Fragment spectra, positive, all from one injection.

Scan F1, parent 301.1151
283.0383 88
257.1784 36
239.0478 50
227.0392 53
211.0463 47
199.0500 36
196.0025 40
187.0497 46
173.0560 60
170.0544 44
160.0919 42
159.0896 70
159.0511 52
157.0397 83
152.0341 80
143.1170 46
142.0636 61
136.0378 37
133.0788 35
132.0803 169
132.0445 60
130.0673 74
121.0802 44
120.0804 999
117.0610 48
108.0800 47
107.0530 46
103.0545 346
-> Fragments with one fitting formula: 132.0803 C9H10N+, 120.0804 C8H10N+, 103.0545 C8H7+. Possible markers: 120.0804 (phenylalanine immonium). Ranked ion formulas (unconfirmed): C16H17N2O4+ (73% of fragment height). It comes off at 3.3 min.

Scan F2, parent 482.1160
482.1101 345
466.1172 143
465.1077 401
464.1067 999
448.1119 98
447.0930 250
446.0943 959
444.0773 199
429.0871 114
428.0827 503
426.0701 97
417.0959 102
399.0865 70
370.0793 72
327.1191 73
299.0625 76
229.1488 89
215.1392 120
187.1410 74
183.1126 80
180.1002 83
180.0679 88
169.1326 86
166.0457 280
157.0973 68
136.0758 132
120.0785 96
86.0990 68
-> Precursor loses H2O to 464.1067, 2 H2O to 446.0943, 3 H2O to 428.0827. Fragments with one fitting formula: 136.0758 C8H10NO+. Ranked ion formulas (unconfirmed): C21H19F3N3O7+ (87% of fragment height). It comes off at 3.6 min.

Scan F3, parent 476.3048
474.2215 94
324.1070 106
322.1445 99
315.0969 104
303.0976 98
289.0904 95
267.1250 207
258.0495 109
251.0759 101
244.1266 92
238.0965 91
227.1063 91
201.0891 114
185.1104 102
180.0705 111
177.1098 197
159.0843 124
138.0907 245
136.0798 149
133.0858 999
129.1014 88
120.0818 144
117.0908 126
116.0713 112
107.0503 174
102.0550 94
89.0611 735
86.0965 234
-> Ion formula probably C20H46NO11+. It comes off at 3.3 min.

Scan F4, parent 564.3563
323.1372 70
309.1891 78 C14H29O7+ (piece *CCOCCOCCOCCOCCOCCOCCO)
307.1362 68 C13H23O8+
277.1544 76
267.1155 68
265.1590 75 C19H21O+
265.1037 134
239.1445 70
238.0202 81 C6H8NO9+
226.1503 76
221.1351 165
217.0813 119
216.0687 66
215.1391 87
204.0632 74 C11H10NO3+
193.0940 67
187.1057 120
187.0742 79 C12H11O2+
182.0793 66 C9H12NO3+
178.1126 100
177.1114 466 C8H17O4+ (piece *CCOCCOCCOCCO)
154.1269 74
151.0396 70 C8H7O3+
136.0764 93
134.0938 94
133.0852 999 C6H13O3+ (piece *CCOCCOCCO)
120.0834 151
89.0598 223 C4H9O2+ (piece *CCOCCO)
-> Likely dodecaethylene glycol, OCCOCCOCCOCCOCCOCCOCCOCCOCCOCCOCCOCCO (C24H50O13, [M+NH4]+). Confidence 0.82. It comes off at 3.5 min.
Structure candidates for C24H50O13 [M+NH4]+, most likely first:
dodecaethylene glycol, OCCOCCOCCOCCOCCOCCOCCOCCOCCOCCOCCOCCO (82%)
none of these (18%)

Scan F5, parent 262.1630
225.0921 56
209.1178 58 C12H17O3+ loss of 2 H2O + NH3
191.1048 69 C12H15O2+ loss of H9NO3
181.1153 69
173.0964 60 C12H13O+ loss of H11NO4
163.1095 424
150.1004 68
149.0931 238
145.1002 347 C11H13+
145.0484 62 C6H9O4+
144.0455 51
137.0996 65
135.1154 191 C10H15+
135.0789 50 C9H11O+
134.1034 48
133.1008 66 C10H13+
132.0880 92
131.0839 244 C10H11+
122.1036 71
121.1009 999 C9H13+
119.0833 331
117.0691 60 C9H9+
109.0679 51
107.0879 167
105.0697 287 C8H9+
103.0517 56
93.0715 221
91.0539 160 C7H7+
-> Ion formula probably C12H24NO5+. Confidence 0.80. It comes off at 3.4 min.

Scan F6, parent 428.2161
409.1531 64
409.1124 68
408.1047 63
340.2309 63
287.0705 52
274.1251 119
273.1212 999 C15H17N2O3+
256.1197 65
255.1119 412 C15H15N2O2+
247.1269 52 C10H19N2O5+
227.1165 77 C14H15N2O+
225.0995 45
224.1335 50
214.0462 84 C7H8N3O5+
212.0937 49
190.0456 45 C5H8N3O5+
182.0830 55
178.1010 42
173.0977 52
154.0875 47
143.1164 89 C7H15N2O+
138.0928 52
133.0651 52 C9H9O+
130.0674 57
129.1006 50 C6H13N2O+
124.0740 47 C7H10NO+
120.0796 139 C8H10N+
114.1039 51
-> C23H30N3O5+; most likely C23H29N3O5 as [M+H]+. No structure assigned. Confidence 0.78. It comes off at 3.5 min.

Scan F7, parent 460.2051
319.1187 35
318.1139 246
317.1108 999 C16H17N2O5+
304.0780 33
300.1049 206
299.1006 960 C16H15N2O4+
286.0692 24
282.0928 28
281.0900 159 C16H13N2O3+
215.1408 20
201.1232 29
200.1393 28
138.0936 34
136.0748 31
129.1004 28
126.0905 54 C7H12NO+
86.0956 39
-> Ion formula probably C23H30N3O7+. Confidence 0.73. It comes off at 3.6 min.

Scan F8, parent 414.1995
395.0842 78
293.0941 65
277.1192 76
274.1274 255
273.1220 999 C15H17N2O3+
260.0864 137
256.0962 58 C15H14NO3+
255.1134 521 C15H15N2O2+
229.1122 64
229.0940 79
228.1179 75
227.1154 82 C14H15N2O+
213.0973 83
201.1135 61
200.0738 60
195.0717 55
188.0721 70
178.0477 83
168.0659 65 C8H10NO3+
159.1118 68 C7H15N2O2+
147.1160 69 C11H15+
139.0931 60
138.0909 250 C8H12NO+
136.0765 57
133.0327 58
108.0420 67
93.0638 56
84.0794 90 C5H10N+
-> C22H28N3O5+; most likely C22H27N3O5 as [M+H]+. No structure assigned. Confidence 0.78. It comes off at 3.4 min.
Structure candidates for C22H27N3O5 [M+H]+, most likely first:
COc1cc2c(=O)c(C(=O)O)cn(C3CC3)c2c(OC)c1N1CC2CCCNC2C1 (8%)
O=C(COC(=O)c1ccc2c(=O)n3c(nc2c1)CCCCCC3)NCC1CCCO1 (4%)
none of these (88%)

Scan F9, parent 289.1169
214.0789 88
206.0845 90
198.0922 138
195.0667 105 C13H9NO+•
182.0927 97
181.0802 154
180.0792 773 C13H10N+
171.0950 189
170.0930 999
169.0825 306
168.0772 404 C9H12O3+•
167.0683 105
156.0813 129 C11H10N+
155.0715 317 C11H9N+•
146.0604 92 C9H8NO+
144.0788 152
144.0490 82
143.0766 137
142.0890 81
136.0395 297 C7H6NO2+
130.0656 192 C9H8N+
128.0612 146 C10H8+•
110.0713 98
108.0423 118
103.0500 96 C3H7N2O2+
100.0747 96 C5H10NO+
93.0451 76 C5H5N2+
80.0529 82
-> C15H17N2O4+; most likely C15H16N2O4 as [M+H]+. No structure assigned. Confidence 0.88. It comes off at 3.2 min.
Structure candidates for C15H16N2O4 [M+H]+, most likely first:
O=C(O)CCC1NC(C(=O)O)Cc2c1[nH]c1ccccc21 (39%)
O=C(O)CCC1(C(=O)O)NCCc2c1[nH]c1ccccc21 (8%)
none of these (53%)

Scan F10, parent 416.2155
275.1254 26
274.1227 181
273.1211 999 C15H17N2O3+
256.1115 86
255.1106 500 C15H15N2O2+
227.1156 71 C14H15N2O+
213.1000 41 C13H13N2O+
126.0892 33
-> Ion formula probably C22H30N3O5+. Confidence 0.62. It comes off at 3.6 min.

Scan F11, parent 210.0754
192.0610 110
164.0190 32
154.0464 44
148.0228 137
138.0417 26
137.0405 31
136.0384 342 C7H6NO2+ loss of C3H6O2
120.0759 21
117.0674 43
110.0615 24
109.0462 70
109.0277 94 C6H5O2+
108.0446 999 C6H6NO+
107.0870 27
105.0685 41 C8H9+
97.0676 20
95.0648 23
94.9963 22
93.0714 39
93.0348 40
92.0468 38
91.0537 38
80.0499 370 C5H6N+
77.0391 27
-> Tentatively 2-hydroxy-5-(propanoylamino)benzoic acid, CCC(=O)Nc1ccc(O)c(C(=O)O)c1 (C10H11NO4, [M+H]+). Likely class: Benzene and substituted derivatives. Confidence 0.59. It comes off at 3.4 min.
Structure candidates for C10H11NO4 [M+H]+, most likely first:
2-hydroxy-5-(propanoylamino)benzoic acid, CCC(=O)Nc1ccc(O)c(C(=O)O)c1 (59%)
none of these (41%)

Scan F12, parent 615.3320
613.3401 519
595.1442 90
508.2850 99 C22H42N3O10+
413.2038 155 C18H29N4O7+
395.2027 122
388.2259 112
387.2256 663 C22H31N2O4+
369.2168 126
326.1771 113
299.2010 109
298.1746 230 C14H24N3O4+
286.1290 87
280.1678 388 C19H22NO+
229.1179 243
228.1357 81
214.1155 208 C7H14N6O2+•
203.1386 172 C9H19N2O3+
201.1243 999 C12H15N3+•
201.0868 79
200.1378 85 C9H18N3O2+
199.1035 83 C4H15N4O5+
197.1345 95
186.0908 137 C12H12NO+
185.1713 136
185.0913 670 C8H13N2O3+
167.0811 279 C8H11N2O2+
157.0981 390
84.0456 127
-> C27H47N6O10+; most likely C27H46N6O10 as [M+H]+. No structure assigned. A better scan would help confirm this. Confidence 0.91. It comes off at 3.6 min.

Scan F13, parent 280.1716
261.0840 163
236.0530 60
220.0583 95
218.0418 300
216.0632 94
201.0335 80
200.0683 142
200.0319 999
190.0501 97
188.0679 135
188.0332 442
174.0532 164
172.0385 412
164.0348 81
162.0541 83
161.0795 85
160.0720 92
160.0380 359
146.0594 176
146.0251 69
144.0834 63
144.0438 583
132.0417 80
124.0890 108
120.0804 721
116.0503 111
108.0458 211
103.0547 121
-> Fragments with one fitting formula: 120.0804 C8H10N+, 103.0547 C8H7+. Possible markers: 120.0804 (phenylalanine immonium). It comes off at 3.3 min.

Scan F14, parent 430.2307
274.1253 149
273.1213 999 C15H17N2O3+
256.1149 73
255.1104 353 C15H15N2O2+
227.1142 34
213.1034 21
-> C23H32N3O5+; most likely C23H31N3O5 as [M+H]+. No structure assigned. Confidence 0.73. It comes off at 3.6 min.

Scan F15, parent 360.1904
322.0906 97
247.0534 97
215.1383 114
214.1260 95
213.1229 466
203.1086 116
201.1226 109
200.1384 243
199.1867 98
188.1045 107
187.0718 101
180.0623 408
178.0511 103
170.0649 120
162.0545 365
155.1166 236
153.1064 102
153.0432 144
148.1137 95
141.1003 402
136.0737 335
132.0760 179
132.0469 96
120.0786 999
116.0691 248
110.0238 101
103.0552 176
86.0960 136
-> Fragments with one fitting formula: 116.0691 C5H10NO2+, 110.0238 C5H4NO2+, 86.0960 C5H12N+. It comes off at 3.3 min.

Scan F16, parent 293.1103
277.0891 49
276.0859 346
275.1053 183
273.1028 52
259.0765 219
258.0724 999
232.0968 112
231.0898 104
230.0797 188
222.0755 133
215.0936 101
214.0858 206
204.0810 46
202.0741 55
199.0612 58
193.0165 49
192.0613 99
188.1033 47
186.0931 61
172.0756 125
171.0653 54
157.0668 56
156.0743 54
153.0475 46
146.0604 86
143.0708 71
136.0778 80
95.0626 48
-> Ion formula probably C14H17N2O5+. It comes off at 3.3 min.

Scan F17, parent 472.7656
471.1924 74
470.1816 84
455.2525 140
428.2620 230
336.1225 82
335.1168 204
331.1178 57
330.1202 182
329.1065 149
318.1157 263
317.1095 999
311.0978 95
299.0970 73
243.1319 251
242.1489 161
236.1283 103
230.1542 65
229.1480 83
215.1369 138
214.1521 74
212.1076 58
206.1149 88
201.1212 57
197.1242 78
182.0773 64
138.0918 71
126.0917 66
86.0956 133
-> Fragments with one fitting formula: 138.0918 C8H12NO+, 126.0917 C7H12NO+, 86.0956 C5H12N+. It comes off at 3.6 min.

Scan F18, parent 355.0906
355.0909 198 C18H15N2O6+ (precursor)
338.0809 89
337.0784 582 C18H13N2O5+ loss of H2O
320.0709 136
319.0691 999 C18H11N2O4+ loss of 2 H2O
294.0930 28
293.0846 43
291.0724 74
276.0954 21
275.0770 48
263.0823 81 C16H11N2O2+ loss of C2H4O4
247.0849 63 C16H11N2O+
207.0865 45
175.1266 21
173.1293 20
162.0562 22
115.0566 22
110.0714 35
84.0805 42
-> C18H15N2O6+; most likely C18H14N2O6 as [M+H]+. No structure assigned. Confidence 0.79. It comes off at 3.5 min.
Structure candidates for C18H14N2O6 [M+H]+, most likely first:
pyrazolofluostatin B, CC1(O)c2[nH]nc3c(O)c4c(c(c23)C(O)C1O)C(=O)c1cccc(O)c1-4 (17%)
none of these (83%)

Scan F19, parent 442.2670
442.2646 166 C25H36N3O4+ (precursor)
426.2437 44
425.2388 102 C25H33N2O4+ loss of NH3
425.1233 44
422.1365 64
407.1207 62
405.1059 89
404.1331 42
389.1059 53
387.0955 117
359.0945 51
297.0575 50
277.1900 56 C16H25N2O2+
249.1574 61 C14H21N2O2+
229.1567 77 C16H21O+
227.1727 43 C12H23N2O2+
220.1331 202 C13H18NO2+
215.1370 41 C10H19N2O3+
207.1192 135
206.1158 999 C12H16NO2+
199.1773 74
199.1062 52 C9H15N2O3+
183.1445 55
149.0613 160
121.0644 47 C8H9O+
112.1094 40
110.0587 41 C6H8NO+
107.0486 91 C7H7O+
-> Ion formula probably C25H36N3O4+. Confidence 0.80. It comes off at 3.6 min.

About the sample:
Mass spectrometer: maXis
Study design: Fecal sample LC-MS/MS data from patients with varying inflammatory bowel disease severity.
Run type: blank
Study: IBD Severity
Accession: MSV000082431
